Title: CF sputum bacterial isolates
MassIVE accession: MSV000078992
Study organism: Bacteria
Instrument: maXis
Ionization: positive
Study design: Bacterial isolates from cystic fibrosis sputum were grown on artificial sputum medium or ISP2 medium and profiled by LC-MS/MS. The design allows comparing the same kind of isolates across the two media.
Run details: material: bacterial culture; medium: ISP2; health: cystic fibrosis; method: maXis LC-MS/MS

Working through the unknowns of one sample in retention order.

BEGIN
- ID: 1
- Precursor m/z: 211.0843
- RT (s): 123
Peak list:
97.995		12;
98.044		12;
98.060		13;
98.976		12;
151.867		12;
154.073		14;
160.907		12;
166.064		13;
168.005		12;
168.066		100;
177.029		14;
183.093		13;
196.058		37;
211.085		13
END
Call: Ion formula C13H11N2O+; adduct and structure open. A better scan would help confirm this. Much of the strong signal is not assigned to this ion.

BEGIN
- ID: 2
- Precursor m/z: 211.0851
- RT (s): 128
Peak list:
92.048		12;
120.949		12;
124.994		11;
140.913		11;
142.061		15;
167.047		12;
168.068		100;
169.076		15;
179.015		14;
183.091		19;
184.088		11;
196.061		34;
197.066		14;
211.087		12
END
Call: C13H11N2O+; most likely C13H10N2O as [M+H]+. No structure assigned. Much of the strong signal is not assigned to this ion.

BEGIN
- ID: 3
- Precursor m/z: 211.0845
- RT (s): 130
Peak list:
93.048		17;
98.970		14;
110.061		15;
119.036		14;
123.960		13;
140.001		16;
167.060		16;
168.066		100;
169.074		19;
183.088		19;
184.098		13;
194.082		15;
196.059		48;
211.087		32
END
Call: Tentative composition C13H11N2O+. Much of the strong signal is not assigned to this ion.

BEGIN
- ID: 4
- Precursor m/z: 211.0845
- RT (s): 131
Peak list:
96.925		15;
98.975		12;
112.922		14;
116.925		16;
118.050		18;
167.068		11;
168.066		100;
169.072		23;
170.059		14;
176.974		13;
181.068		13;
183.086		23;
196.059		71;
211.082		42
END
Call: C13H11N2O+; most likely C13H10N2O as [M+H]+. No structure assigned. Much of the strong signal is not assigned to this ion.

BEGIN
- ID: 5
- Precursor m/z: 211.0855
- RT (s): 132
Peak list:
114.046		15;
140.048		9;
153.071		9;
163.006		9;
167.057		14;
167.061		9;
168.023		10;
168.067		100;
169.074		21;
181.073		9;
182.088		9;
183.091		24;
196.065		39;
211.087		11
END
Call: Ion formula C13H11N2O+; adduct and structure open.

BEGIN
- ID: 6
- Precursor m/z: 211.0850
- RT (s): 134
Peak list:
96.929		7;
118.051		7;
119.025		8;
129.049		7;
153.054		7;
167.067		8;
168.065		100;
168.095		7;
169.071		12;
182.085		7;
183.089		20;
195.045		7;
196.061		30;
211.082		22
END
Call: Ion formula C13H11N2O+; adduct and structure open. A better scan would help confirm this. Much of the strong signal is not assigned to this ion.

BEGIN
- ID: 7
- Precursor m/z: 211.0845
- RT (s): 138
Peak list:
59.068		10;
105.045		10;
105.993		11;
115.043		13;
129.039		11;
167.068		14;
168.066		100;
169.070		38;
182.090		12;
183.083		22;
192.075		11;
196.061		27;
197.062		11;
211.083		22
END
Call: Tentative composition C13H11N2O+. Much of the strong signal is not assigned to this ion.

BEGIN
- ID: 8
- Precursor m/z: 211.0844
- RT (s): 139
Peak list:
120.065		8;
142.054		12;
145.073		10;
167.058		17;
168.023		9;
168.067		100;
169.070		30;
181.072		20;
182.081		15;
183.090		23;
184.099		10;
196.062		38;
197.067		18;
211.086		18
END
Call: Ion formula C13H11N2O+; adduct and structure open. A better scan would help confirm this.

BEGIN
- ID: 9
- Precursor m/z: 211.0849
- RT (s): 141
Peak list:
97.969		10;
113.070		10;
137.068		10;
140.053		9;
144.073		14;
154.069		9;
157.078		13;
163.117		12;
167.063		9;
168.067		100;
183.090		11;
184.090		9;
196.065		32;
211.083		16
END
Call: C13H11N2O+; most likely C13H10N2O as [M+H]+. No structure assigned.

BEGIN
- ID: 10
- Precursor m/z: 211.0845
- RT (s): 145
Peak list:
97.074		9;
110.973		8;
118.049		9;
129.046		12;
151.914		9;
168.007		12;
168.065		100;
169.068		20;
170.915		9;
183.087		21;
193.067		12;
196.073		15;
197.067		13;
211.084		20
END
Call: Tentative composition C13H11N2O+. A better scan would help confirm this. Much of the strong signal is not assigned to this ion.

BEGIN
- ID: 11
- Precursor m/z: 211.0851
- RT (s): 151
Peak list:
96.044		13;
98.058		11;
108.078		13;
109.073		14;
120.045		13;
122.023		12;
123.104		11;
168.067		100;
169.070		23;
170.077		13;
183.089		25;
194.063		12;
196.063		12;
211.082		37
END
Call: Tentative composition C13H11N2O+.

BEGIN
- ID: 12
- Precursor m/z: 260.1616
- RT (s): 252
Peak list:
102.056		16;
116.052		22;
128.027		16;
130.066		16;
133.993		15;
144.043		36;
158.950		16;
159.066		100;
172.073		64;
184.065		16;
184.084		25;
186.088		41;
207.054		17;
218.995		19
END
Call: Tentative composition C16H22NO2+. A better scan would help confirm this. Much of the strong signal is not assigned to this ion.

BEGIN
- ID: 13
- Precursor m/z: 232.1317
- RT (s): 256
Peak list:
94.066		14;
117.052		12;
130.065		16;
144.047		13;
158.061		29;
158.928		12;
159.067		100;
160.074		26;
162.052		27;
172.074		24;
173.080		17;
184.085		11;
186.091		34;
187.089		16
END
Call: [M+H]+ of C14H17NO2; best candidate, uncertain: 1-hydroxy-2-pentylquinolin-4-one, CCCCCc1cc(=O)c2ccccc2n1O. Much of the strong signal is not assigned to this ion.

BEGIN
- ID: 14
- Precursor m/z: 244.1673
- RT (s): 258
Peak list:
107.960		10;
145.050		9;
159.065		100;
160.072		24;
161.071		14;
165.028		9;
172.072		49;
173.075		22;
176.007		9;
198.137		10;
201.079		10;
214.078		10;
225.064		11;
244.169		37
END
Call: Tentative composition C16H22NO+. Much of the strong signal is not assigned to this ion.

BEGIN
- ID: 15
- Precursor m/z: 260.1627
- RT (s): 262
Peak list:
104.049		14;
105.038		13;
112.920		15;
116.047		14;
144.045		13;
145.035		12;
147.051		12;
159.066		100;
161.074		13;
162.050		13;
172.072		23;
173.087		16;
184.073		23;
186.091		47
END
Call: Tentative composition C16H22NO2+. Much of the strong signal is not assigned to this ion.

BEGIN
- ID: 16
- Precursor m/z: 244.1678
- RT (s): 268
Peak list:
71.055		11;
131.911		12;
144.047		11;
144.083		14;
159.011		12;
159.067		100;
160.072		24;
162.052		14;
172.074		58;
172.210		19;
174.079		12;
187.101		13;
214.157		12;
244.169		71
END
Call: Tentative composition C16H22NO+. Much of the strong signal is not assigned to this ion.

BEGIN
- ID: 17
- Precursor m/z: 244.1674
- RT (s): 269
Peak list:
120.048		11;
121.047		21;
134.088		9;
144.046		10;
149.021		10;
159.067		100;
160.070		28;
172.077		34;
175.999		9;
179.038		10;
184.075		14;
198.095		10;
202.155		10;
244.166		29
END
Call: Tentative composition C16H22NO+.

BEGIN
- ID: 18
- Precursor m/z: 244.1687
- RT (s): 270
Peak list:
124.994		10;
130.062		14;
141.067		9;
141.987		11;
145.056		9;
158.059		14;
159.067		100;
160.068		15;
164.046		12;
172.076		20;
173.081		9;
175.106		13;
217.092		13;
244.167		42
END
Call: Tentative composition C16H22NO+. Estimated probability 0.89.
Possible structures for C16H21NO [M+H]+ (probability): 0.07 HHQ, CCCCCCCc1cc(=O)c2ccccc2[nH]1 | 0.03 2-hexyl-3-methyl-1H-quinolin-4-one, CCCCCCc1[nH]c2ccccc2c(=O)c1C (in silico) | 0.90 something else
Peak formulas, by exact mass: 244.167 = C16H22NO+ precursor | 172.076 = C11H10NO+ (loss of C5H12) | 159.067 = C10H9NO+• | 158.059 = C10H8NO+ (loss of C6H14)

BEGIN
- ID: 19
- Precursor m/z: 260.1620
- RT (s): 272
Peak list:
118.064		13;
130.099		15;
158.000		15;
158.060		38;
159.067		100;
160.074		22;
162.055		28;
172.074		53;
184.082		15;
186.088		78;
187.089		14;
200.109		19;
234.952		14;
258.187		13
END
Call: Tentative composition C16H22NO2+.

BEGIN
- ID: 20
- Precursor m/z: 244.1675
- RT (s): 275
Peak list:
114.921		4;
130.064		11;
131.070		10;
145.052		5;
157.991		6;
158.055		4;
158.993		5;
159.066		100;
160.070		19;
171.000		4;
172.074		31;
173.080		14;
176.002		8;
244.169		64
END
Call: Tentative composition C16H22NO+. A better scan would help confirm this. Much of the strong signal is not assigned to this ion.

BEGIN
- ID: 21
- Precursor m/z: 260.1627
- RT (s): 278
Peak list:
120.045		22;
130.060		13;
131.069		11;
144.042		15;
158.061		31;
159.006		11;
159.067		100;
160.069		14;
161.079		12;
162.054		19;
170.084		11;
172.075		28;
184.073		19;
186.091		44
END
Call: Tentative composition C16H22NO2+.

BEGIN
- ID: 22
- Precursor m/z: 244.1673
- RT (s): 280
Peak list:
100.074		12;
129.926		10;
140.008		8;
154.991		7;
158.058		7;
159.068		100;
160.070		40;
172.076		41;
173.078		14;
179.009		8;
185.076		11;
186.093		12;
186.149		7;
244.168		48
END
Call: Tentative composition C16H22NO+. Estimated probability 0.90.
Possible structures for C16H21NO [M+H]+ (probability): 0.13 2-(5-methylhexyl)-1H-quinolin-4-one, CC(C)CCCCc1cc(=O)c2ccccc2[nH]1 | 0.11 HHQ, CCCCCCCc1cc(=O)c2ccccc2[nH]1 | 0.76 something else
Peak formulas, by exact mass: 244.168 = C16H22NO+ precursor | 172.076 = C11H10NO+ (loss of C5H12) | 159.068 = C10H9NO+•

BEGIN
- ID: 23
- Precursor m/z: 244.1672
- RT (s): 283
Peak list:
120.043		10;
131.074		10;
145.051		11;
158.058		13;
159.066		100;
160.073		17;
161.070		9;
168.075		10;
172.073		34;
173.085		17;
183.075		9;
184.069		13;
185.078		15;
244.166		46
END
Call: Tentative composition C16H22NO+. Much of the strong signal is not assigned to this ion.

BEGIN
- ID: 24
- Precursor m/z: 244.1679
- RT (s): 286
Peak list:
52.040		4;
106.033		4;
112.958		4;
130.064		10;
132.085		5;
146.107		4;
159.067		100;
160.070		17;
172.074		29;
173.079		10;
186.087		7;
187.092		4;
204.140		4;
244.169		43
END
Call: Ion formula C16H22NO+; adduct and structure open.

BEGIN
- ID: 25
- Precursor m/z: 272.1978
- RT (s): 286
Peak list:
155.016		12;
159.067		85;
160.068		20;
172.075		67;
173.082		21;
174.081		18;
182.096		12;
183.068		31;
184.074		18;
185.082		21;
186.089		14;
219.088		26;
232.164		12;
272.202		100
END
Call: Tentative composition C18H26NO+. A better scan would help confirm this.

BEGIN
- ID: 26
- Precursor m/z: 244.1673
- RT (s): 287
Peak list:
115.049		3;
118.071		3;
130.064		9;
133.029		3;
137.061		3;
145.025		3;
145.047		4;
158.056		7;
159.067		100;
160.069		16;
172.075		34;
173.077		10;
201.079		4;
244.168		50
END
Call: C16H22NO+; most likely C16H21NO as [M+H]+. No structure assigned. A better scan would help confirm this. Estimated probability 0.78.
Peak formulas, by exact mass: 244.168 = C16H22NO+ precursor | 172.075 = C11H10NO+ (loss of C5H12) | 159.067 = C10H9NO+•

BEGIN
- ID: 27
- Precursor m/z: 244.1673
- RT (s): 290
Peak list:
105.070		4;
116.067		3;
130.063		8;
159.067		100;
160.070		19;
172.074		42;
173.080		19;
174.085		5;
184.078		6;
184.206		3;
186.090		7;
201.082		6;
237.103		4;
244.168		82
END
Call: Ion formula C16H22NO+; adduct and structure open. A better scan would help confirm this.

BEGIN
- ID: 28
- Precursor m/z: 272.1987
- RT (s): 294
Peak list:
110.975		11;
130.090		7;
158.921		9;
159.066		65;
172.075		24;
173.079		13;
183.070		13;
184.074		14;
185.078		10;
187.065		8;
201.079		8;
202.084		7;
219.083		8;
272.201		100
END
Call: Tentative composition C18H26NO+.

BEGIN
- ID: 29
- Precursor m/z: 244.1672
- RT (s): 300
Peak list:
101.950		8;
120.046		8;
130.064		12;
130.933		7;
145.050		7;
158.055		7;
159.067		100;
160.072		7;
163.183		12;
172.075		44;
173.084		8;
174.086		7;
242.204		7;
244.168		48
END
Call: C16H22NO+; most likely C16H21NO as [M+H]+. No structure assigned. Class: Quinolines and derivatives. Estimated probability 0.85.
Possible structures for C16H21NO [M+H]+ (probability): 0.39 HHQ, CCCCCCCc1cc(=O)c2ccccc2[nH]1 | 0.09 2-(5-methylhexyl)-1H-quinolin-4-one, CC(C)CCCCc1cc(=O)c2ccccc2[nH]1 | 0.52 something else
Peak formulas, by exact mass: 244.168 = C16H22NO+ precursor | 172.075 = C11H10NO+ (loss of C5H12) | 159.067 = C10H9NO+•
